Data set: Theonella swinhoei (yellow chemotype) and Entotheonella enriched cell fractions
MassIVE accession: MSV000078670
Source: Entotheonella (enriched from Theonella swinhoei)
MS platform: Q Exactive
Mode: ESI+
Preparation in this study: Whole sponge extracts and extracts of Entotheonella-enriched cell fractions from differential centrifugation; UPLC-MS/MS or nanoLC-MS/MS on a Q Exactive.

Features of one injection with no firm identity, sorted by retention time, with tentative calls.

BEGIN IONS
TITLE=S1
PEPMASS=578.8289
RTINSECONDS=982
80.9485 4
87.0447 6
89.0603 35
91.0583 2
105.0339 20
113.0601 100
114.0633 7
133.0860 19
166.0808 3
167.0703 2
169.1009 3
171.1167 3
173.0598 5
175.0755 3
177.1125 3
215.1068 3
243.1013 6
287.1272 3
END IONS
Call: Fragments with one fitting formula: 113.0601 C6H9O2+, 89.0603 C4H9O2+, 87.0447 C4H7O2+. Often a marker: 89.0603 (polyethylene glycol unit); isomers are possible.

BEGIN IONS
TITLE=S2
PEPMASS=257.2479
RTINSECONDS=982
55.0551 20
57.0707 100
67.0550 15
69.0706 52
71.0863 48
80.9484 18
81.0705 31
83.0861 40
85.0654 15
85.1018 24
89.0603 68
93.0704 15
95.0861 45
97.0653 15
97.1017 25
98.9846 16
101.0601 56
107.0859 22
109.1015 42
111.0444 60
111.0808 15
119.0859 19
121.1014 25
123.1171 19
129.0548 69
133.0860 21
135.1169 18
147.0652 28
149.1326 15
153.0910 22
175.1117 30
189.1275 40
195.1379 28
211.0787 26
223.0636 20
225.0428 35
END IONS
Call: Fragments with one fitting formula: 101.0601 C5H9O2+, 97.1017 C7H13+, 89.0603 C4H9O2+, 85.1018 C6H13+, 85.0654 C5H9O+, 83.0861 C6H11+, 71.0863 C5H11+, 69.0706 C5H9+, 57.0707 C4H9+. Often a marker: 89.0603 (polyethylene glycol unit); isomers are possible.

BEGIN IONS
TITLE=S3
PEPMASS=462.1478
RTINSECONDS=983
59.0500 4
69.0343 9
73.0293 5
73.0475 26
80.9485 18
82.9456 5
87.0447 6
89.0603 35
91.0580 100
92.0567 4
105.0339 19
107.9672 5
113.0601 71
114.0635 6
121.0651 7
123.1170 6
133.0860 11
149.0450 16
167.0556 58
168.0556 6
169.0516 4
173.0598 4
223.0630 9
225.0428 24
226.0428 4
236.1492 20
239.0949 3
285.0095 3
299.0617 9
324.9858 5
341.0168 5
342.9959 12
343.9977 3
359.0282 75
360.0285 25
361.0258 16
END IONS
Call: Likely siloxane background ion.

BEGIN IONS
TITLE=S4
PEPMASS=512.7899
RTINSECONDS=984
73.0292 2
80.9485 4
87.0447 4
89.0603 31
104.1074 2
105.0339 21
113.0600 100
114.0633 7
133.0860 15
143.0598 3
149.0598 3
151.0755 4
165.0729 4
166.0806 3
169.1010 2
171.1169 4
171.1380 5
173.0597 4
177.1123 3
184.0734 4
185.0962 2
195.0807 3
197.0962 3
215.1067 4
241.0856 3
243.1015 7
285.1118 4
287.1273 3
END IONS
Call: Fragments with one fitting formula: 113.0600 C6H9O2+, 89.0603 C4H9O2+. Often a marker: 89.0603 (polyethylene glycol unit); isomers are possible.

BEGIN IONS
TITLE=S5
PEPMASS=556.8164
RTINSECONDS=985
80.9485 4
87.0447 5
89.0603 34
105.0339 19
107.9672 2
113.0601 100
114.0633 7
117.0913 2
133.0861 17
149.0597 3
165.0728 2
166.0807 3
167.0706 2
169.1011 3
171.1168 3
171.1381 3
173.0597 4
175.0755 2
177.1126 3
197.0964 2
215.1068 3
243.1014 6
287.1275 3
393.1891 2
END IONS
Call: Fragments with one fitting formula: 113.0601 C6H9O2+, 89.0603 C4H9O2+, 87.0447 C4H7O2+. Often a marker: 89.0603 (polyethylene glycol unit); isomers are possible.

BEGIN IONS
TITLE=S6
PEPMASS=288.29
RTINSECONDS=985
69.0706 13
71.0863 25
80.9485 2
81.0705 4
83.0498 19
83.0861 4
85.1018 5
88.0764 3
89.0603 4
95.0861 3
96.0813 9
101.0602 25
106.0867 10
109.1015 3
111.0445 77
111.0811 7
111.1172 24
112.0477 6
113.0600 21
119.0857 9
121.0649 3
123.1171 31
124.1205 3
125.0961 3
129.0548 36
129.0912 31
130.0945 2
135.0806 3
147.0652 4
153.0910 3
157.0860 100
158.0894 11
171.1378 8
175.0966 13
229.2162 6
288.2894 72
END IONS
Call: Fragments with one fitting formula: 106.0867 C4H12NO2+, 83.0498 C5H7O+, 71.0863 C5H11+, 69.0706 C5H9+.

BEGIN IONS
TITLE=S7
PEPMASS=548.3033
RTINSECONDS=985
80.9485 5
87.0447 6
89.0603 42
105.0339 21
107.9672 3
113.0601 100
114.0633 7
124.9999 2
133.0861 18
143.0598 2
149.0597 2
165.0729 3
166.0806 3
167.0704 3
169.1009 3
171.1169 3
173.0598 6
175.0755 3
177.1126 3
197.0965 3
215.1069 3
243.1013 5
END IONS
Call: Fragments with one fitting formula: 113.0601 C6H9O2+, 89.0603 C4H9O2+, 87.0447 C4H7O2+. Often a marker: 89.0603 (polyethylene glycol unit); isomers are possible.

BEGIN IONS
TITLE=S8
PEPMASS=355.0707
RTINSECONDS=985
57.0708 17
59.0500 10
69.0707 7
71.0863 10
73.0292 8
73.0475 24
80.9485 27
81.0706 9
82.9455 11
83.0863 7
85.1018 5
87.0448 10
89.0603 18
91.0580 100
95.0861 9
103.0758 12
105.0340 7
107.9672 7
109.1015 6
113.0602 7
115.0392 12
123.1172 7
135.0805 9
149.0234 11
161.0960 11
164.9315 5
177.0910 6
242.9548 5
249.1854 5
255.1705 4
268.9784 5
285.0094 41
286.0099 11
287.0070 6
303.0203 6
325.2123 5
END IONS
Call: Fragments with one fitting formula: 123.1172 C9H15+, 115.0392 C5H7O3+, 113.0602 C6H9O2+, 109.1015 C8H13+, 103.0758 C5H11O2+, 95.0861 C7H11+, 89.0603 C4H9O2+, 87.0448 C4H7O2+, 83.0863 C6H11+, 81.0706 C6H9+, 73.0292 C3H5O2+, 71.0863 C5H11+, 69.0707 C5H9+, 59.0500 C3H7O+. Often a marker: 89.0603 (polyethylene glycol unit); isomers are possible.

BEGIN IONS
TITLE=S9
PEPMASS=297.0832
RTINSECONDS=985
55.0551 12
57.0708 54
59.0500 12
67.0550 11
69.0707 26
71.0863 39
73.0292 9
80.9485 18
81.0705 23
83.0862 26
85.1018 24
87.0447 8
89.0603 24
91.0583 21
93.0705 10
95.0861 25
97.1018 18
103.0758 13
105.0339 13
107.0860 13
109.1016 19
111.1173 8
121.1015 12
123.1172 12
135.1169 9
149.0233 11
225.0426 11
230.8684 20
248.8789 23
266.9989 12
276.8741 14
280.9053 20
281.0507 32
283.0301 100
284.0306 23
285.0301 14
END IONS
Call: Fragments with one fitting formula: 107.0860 C8H11+, 103.0758 C5H11O2+, 95.0861 C7H11+, 93.0705 C7H9+, 89.0603 C4H9O2+, 87.0447 C4H7O2+, 85.1018 C6H13+, 83.0862 C6H11+, 81.0705 C6H9+, 73.0292 C3H5O2+, 71.0863 C5H11+, 69.0707 C5H9+, 67.0550 C5H7+. Often a marker: 89.0603 (polyethylene glycol unit); isomers are possible.

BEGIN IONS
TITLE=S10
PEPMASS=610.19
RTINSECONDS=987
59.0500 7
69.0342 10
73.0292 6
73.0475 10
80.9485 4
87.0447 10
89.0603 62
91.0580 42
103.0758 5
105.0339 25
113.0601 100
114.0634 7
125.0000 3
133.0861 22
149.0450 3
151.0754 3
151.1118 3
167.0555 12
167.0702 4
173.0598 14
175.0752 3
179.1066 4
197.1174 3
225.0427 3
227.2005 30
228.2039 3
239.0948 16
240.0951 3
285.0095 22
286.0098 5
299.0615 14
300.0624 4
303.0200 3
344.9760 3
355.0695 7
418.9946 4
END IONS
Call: Fragments with one fitting formula: 113.0601 C6H9O2+, 89.0603 C4H9O2+, 87.0447 C4H7O2+, 73.0292 C3H5O2+, 69.0342 C4H5O+, 59.0500 C3H7O+. Often a marker: 89.0603 (polyethylene glycol unit); isomers are possible.

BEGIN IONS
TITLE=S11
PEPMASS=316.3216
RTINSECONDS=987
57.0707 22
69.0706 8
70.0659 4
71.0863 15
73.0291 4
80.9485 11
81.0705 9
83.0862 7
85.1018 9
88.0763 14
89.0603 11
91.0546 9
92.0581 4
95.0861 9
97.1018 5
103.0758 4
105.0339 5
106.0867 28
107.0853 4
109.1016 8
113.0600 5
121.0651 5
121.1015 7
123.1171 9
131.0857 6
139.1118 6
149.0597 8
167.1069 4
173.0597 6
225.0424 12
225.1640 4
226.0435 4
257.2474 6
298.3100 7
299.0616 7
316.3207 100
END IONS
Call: Fragments with one fitting formula: 113.0600 C6H9O2+, 109.1016 C8H13+, 106.0867 C4H12NO2+, 103.0758 C5H11O2+, 97.1018 C7H13+, 95.0861 C7H11+, 91.0546 C7H7+, 89.0603 C4H9O2+, 88.0763 C4H10NO+, 85.1018 C6H13+, 83.0862 C6H11+, 81.0705 C6H9+, 73.0291 C3H5O2+, 71.0863 C5H11+, 70.0659 C4H8N+, 69.0706 C5H9+. Often a marker: 91.0546 (benzyl or tropylium), 89.0603 (polyethylene glycol unit); isomers are possible.

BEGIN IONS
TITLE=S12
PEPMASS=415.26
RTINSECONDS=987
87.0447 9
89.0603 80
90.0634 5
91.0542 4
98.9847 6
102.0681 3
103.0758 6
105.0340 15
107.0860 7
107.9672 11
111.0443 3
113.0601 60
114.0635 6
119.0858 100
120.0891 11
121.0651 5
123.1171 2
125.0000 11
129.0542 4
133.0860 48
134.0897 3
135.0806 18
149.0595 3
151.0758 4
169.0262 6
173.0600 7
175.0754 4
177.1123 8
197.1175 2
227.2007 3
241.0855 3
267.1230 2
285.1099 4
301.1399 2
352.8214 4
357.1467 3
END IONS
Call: Fragments with one fitting formula: 119.0858 C9H11+, 113.0601 C6H9O2+, 107.0860 C8H11+, 103.0758 C5H11O2+, 89.0603 C4H9O2+, 87.0447 C4H7O2+. Often a marker: 89.0603 (polyethylene glycol unit); isomers are possible.

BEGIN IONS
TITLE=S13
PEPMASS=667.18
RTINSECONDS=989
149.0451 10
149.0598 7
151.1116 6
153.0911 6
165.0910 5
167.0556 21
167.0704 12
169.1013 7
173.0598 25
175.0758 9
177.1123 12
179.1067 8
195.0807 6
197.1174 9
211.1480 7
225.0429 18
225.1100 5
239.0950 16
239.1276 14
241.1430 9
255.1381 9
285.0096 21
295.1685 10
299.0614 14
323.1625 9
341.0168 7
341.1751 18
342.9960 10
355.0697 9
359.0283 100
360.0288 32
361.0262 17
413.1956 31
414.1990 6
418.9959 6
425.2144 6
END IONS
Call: Fragments with one fitting formula: 169.1013 C13H13+, 149.0451 C5H9O5+.

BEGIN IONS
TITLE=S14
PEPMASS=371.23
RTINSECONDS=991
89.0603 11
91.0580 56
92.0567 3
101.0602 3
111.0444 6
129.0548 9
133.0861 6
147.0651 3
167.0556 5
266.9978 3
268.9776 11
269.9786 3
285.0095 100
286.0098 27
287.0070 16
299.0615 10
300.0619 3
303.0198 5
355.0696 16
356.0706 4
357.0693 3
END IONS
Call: Likely siloxane background ion.

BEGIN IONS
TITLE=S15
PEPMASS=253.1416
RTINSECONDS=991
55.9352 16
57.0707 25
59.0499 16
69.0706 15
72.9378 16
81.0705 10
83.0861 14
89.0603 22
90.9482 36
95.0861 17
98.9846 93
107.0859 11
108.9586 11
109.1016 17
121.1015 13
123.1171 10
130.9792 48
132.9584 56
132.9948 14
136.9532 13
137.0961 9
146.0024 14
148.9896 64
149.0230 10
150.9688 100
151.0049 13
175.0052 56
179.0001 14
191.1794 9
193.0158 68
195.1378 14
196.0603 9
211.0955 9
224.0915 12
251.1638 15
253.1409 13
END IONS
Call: Fragments with one fitting formula: 123.1171 C9H15+, 109.1016 C8H13+, 95.0861 C7H11+, 89.0603 C4H9O2+, 83.0861 C6H11+, 81.0705 C6H9+, 69.0706 C5H9+, 59.0499 C3H7O+, 57.0707 C4H9+. Often a marker: 89.0603 (polyethylene glycol unit); isomers are possible.

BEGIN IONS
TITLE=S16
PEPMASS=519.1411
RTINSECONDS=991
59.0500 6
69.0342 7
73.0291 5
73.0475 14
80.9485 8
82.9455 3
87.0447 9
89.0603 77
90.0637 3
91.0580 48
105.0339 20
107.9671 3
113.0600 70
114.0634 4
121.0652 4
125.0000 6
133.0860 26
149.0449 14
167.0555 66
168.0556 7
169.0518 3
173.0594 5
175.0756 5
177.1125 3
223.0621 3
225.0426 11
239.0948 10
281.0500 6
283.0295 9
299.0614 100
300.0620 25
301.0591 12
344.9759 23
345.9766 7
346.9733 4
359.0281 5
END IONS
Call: Likely metal adduct ion.
